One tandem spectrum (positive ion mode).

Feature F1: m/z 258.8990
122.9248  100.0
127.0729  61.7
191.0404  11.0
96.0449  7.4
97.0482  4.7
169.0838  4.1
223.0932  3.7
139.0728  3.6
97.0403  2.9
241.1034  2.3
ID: Probably not a sample metabolite as such: salt cluster ion, C3H3O6Na2K2+. tR 1.0 min.

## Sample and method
Instrument: Q Exactive
Preparation in this study: Agar plate cultures extracted with ethyl acetate, dried, redissolved in methanol; Vanquish UHPLC, C18 column, water/acetonitrile with formic acid gradient, Q Exactive Orbitrap, mixed polarity mode.
Medium: modified maltose-yeast extract-malt extract agar
Run type: medium control
Study: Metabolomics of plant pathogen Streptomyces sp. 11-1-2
